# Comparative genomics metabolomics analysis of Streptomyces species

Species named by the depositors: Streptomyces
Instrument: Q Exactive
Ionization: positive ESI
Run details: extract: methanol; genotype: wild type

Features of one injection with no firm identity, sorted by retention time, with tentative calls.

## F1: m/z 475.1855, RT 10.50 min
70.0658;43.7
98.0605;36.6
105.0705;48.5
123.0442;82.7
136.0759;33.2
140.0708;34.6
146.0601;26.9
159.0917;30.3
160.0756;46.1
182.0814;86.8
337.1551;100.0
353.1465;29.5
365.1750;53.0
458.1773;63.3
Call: Low-mass fragments fit 160.0756 C10H10NO+, 159.0917 C10H11N2+, 140.0708 C7H10NO2+, 136.0759 C8H10NO+, 123.0442 C7H7O2+, 105.0705 C8H9+, 98.0605 C5H8NO+.

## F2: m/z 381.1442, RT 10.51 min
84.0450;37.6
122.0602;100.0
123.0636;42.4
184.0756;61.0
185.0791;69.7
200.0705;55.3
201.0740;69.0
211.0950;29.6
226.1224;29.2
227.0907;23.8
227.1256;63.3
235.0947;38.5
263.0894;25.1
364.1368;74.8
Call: Low-mass fragments fit 122.0602 C7H8NO+, 84.0450 C4H6NO+.

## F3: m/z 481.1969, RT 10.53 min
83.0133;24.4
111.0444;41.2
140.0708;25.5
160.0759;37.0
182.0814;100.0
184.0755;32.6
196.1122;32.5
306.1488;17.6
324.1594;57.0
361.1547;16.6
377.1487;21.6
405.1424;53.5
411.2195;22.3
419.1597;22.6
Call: Low-mass fragments fit 140.0708 C7H10NO2+, 111.0444 C6H7O2+, 83.0133 C4H3O2+.

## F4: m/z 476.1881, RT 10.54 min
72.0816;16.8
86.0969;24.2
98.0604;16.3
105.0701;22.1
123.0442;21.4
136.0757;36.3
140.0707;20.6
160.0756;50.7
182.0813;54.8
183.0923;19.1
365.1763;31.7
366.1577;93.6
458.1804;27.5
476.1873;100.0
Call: Low-mass fragments fit 140.0707 C7H10NO2+, 136.0757 C8H10NO+, 123.0442 C7H7O2+, 105.0701 C8H9+, 98.0604 C5H8NO+, 86.0969 C5H12N+.

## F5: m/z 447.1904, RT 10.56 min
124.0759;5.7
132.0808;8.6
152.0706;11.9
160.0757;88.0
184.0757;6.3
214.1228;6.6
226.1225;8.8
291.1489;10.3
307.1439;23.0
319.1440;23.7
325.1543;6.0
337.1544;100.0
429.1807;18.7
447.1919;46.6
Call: Ranked ion formulas (unconfirmed): C18H31N4O7S+, score 0.26. Neutral losses: H2O to 429.1807. Low-mass fragments fit 160.0757 C10H10NO+, 152.0706 C8H10NO2+, 132.0808 C9H10N+, 124.0759 C7H10NO+.

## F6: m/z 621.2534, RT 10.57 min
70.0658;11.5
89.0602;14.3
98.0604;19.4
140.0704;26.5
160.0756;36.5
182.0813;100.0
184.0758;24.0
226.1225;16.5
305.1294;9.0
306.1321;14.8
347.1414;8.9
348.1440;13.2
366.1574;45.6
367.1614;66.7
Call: Low-mass fragments fit 160.0756 C10H10NO+, 98.0604 C5H8NO+, 89.0602 C4H9O2+.

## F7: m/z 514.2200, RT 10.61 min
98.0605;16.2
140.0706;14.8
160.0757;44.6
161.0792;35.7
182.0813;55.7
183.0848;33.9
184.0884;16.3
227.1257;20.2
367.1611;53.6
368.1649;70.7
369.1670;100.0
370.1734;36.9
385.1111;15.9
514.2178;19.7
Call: Low-mass fragments fit 160.0757 C10H10NO+, 140.0706 C7H10NO2+, 98.0605 C5H8NO+.

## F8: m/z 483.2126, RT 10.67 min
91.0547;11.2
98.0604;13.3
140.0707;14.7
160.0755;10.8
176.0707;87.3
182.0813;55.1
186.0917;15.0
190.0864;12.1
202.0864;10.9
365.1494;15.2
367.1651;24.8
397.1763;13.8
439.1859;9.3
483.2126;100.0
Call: Low-mass fragments fit 140.0707 C7H10NO2+, 98.0604 C5H8NO+, 91.0547 C7H7+.

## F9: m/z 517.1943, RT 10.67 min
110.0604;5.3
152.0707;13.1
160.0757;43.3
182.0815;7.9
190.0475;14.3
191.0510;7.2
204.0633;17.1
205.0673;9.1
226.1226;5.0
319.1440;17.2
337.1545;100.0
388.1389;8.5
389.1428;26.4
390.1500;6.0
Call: Best ion formula, uncertain: C27H30N2NaO7+. This ion alone may not settle the call. Estimated probability 0.51.
Fragment ions: m/z 110.0604 C6H8NO+; m/z 152.0707 C8H10NO2+; m/z 160.0757 C10H10NO+; m/z 182.0815 C9H12NO3+; m/z 190.0475 C8H9NNaO3+; m/z 204.0633 C9H11NNaO3+; m/z 226.1226 C15H16NO+; m/z 319.1440 C20H19N2O2+; m/z 337.1545 C20H21N2O3+; m/z 388.1389 C20H22NO7+

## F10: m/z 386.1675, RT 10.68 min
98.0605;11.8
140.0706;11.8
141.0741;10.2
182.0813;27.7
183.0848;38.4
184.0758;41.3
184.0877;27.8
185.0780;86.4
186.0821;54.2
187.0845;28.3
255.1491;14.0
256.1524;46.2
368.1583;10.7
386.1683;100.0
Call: Neutral losses: H2O to 368.1583. Low-mass fragments fit 140.0706 C7H10NO2+, 98.0605 C5H8NO+.

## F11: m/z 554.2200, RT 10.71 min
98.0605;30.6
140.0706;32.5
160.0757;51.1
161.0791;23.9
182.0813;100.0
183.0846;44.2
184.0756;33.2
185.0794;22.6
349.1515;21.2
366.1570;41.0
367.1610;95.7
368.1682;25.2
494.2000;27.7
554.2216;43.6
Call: Neutral losses: C2H4O2 to 494.2000. Low-mass fragments fit 160.0757 C10H10NO+, 140.0706 C7H10NO2+, 98.0605 C5H8NO+.

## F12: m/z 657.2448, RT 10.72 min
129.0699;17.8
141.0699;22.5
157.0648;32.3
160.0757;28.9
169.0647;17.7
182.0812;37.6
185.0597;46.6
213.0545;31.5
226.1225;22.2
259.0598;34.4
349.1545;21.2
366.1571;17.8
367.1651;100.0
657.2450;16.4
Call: Low-mass fragments fit 160.0757 C10H10NO+, 157.0648 C11H9O+, 141.0699 C11H9+, 129.0699 C10H9+.

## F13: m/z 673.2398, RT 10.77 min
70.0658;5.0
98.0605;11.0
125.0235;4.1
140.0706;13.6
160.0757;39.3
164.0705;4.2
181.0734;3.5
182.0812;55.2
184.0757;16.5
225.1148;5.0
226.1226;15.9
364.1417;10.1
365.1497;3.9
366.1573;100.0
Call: Ranked ion formulas (unconfirmed): C36H37N2O11+, score 0.11. Low-mass fragments fit 160.0757 C10H10NO+, 140.0706 C7H10NO2+, 98.0605 C5H8NO+.

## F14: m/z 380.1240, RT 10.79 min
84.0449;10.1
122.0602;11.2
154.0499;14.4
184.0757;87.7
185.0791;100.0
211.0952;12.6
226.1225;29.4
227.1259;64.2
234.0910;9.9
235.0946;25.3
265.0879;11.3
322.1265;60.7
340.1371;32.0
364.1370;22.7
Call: Low-mass fragments fit 154.0499 C7H8NO3+, 122.0602 C7H8NO+, 84.0449 C4H6NO+.

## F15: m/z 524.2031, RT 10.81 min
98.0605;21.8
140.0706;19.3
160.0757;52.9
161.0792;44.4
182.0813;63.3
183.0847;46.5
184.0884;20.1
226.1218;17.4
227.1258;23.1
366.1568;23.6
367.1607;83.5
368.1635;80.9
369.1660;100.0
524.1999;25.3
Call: Low-mass fragments fit 160.0757 C10H10NO+, 140.0706 C7H10NO2+, 98.0605 C5H8NO+.

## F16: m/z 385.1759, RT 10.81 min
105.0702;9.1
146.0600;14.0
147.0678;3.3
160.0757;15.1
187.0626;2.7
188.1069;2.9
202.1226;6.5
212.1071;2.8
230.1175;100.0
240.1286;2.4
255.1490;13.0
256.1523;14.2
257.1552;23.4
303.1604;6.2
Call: Ion C21H25N2O5+, likely [M+H]+ of C21H24N2O5; structure open. Estimated probability 0.84.
Fragment ions: m/z 105.0702 C8H9+; m/z 146.0600 C9H8NO+; m/z 160.0757 C10H10NO+; m/z 202.1226 C13H16NO+; m/z 230.1175 C14H16NO2+; m/z 255.1490 C16H19N2O+; m/z 303.1604 C18H23O4+

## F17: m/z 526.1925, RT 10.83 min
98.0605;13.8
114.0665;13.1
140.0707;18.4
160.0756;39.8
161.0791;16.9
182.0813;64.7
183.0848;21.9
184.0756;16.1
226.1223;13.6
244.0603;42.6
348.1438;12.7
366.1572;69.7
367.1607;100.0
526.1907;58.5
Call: Low-mass fragments fit 160.0756 C10H10NO+, 140.0707 C7H10NO2+, 114.0665 C4H8N3O+, 98.0605 C5H8NO+.

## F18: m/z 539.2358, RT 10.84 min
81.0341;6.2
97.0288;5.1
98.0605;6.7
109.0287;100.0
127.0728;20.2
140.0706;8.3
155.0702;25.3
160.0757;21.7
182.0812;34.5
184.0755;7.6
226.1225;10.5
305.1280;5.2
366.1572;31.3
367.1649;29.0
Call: Low-mass fragments fit 160.0757 C10H10NO+, 155.0702 C8H11O3+, 140.0706 C7H10NO2+, 109.0287 C6H5O2+, 98.0605 C5H8NO+, 97.0288 C5H5O2+, 81.0341 C5H5O+.

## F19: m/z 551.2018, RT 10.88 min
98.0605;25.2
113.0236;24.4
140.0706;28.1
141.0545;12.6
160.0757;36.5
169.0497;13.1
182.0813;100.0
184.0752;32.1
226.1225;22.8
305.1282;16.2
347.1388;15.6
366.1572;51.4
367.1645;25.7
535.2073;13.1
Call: Low-mass fragments fit 169.0497 C8H9O4+, 160.0757 C10H10NO+, 141.0545 C7H9O3+, 140.0706 C7H10NO2+, 113.0236 C5H5O3+, 98.0605 C5H8NO+.

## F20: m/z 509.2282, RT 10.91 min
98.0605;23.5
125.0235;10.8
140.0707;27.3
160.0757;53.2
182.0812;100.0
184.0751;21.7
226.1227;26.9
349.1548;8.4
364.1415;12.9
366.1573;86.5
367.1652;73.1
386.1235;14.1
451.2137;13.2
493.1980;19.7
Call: Ranked ion formulas (unconfirmed): C28H33N2O7+, score 0.78. The first would be C28H32N2O7 as [M+H]+. If C28H33N2O7+: fragment formulas: 493.1980 C27H29N2O7+, 451.2137 C27H31O6+, 386.1235 C20H20NO7+, 367.1652 C21H23N2O4+, 349.1548 C21H21N2O3+, 226.1227 C15H16NO+, 182.0812 C9H12NO3+, 160.0757 C10H10NO+, 140.0707 C7H10NO2+, 125.0235 C6H5O3+, 98.0605 C5H8NO+.

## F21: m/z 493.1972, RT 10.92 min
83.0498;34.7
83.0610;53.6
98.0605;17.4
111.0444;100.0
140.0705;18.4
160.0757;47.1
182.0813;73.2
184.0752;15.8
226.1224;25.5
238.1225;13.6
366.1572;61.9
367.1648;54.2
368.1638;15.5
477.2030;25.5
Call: Low-mass fragments fit 160.0757 C10H10NO+, 140.0705 C7H10NO2+, 111.0444 C6H7O2+, 98.0605 C5H8NO+, 83.0610 C4H7N2+, 83.0498 C5H7O+.

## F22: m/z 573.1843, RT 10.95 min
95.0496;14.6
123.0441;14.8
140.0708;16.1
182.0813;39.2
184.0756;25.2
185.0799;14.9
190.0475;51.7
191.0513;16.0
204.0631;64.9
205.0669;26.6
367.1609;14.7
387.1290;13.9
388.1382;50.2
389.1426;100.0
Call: Low-mass fragments fit 140.0708 C7H10NO2+, 123.0441 C7H7O2+, 95.0496 C6H7O+.

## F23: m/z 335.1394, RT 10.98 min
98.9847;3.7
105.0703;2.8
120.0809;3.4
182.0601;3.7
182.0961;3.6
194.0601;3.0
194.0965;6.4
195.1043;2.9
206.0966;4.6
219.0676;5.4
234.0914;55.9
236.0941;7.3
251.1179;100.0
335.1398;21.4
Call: Ion C20H19N2O3+, likely [M+H]+ of C20H18N2O3; structure open. Estimated probability 0.74.
Fragment ions: m/z 194.0965 C14H12N+; m/z 206.0966 C15H12N+; m/z 234.0914 C16H12NO+; m/z 251.1179 C16H15N2O+; m/z 335.1398 C20H19N2O3+ (precursor)

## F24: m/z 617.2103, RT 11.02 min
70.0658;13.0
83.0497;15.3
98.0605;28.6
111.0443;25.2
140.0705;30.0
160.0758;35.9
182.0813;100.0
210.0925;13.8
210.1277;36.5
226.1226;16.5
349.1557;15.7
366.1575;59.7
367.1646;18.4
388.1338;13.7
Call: Ranked ion formulas (unconfirmed): C31H34N2NaO10+, score 0.21. Low-mass fragments fit 160.0758 C10H10NO+, 140.0705 C7H10NO2+, 111.0443 C6H7O2+, 98.0605 C5H8NO+, 83.0497 C5H7O+.

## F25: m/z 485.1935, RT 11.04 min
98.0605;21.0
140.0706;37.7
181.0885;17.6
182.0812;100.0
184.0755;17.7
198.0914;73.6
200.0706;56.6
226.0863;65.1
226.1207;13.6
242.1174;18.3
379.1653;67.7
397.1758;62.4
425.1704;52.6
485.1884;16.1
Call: Low-mass fragments fit 140.0706 C7H10NO2+, 98.0605 C5H8NO+.

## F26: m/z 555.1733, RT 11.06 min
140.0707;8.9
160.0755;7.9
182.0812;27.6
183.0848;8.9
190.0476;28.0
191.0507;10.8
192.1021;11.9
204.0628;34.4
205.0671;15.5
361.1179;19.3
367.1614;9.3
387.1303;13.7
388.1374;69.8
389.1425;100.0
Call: Low-mass fragments fit 140.0707 C7H10NO2+.

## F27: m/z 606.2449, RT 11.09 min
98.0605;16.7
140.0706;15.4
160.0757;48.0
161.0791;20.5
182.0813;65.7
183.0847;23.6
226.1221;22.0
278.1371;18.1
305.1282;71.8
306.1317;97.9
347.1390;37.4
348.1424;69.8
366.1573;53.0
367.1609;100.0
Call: Low-mass fragments fit 160.0757 C10H10NO+, 140.0706 C7H10NO2+, 98.0605 C5H8NO+.

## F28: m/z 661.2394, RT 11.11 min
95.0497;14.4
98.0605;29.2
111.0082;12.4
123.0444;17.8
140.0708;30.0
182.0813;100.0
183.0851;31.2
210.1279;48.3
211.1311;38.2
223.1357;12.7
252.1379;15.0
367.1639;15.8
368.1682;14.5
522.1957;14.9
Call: Low-mass fragments fit 140.0708 C7H10NO2+, 123.0444 C7H7O2+, 111.0082 C5H3O3+, 98.0605 C5H8NO+, 95.0497 C6H7O+.

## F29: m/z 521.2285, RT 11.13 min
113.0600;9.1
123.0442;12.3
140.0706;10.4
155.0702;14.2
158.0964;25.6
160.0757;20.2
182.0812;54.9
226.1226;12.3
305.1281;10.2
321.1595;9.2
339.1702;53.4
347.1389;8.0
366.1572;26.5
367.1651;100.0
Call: Ranked ion formulas (unconfirmed): C29H33N2O7+, score 0.73. The first would be C29H32N2O7 as [M+H]+. If C29H33N2O7+: fragment formulas: 367.1651 C21H23N2O4+, 347.1389 C21H19N2O3+, 339.1702 C20H23N2O3+, 321.1595 C20H21N2O2+, 226.1226 C15H16NO+, 182.0812 C9H12NO3+, 160.0757 C10H10NO+, 158.0964 C11H12N+, 155.0702 C8H11O3+, 140.0706 C7H10NO2+, 123.0442 C7H7O2+, 113.0600 C6H9O2+.
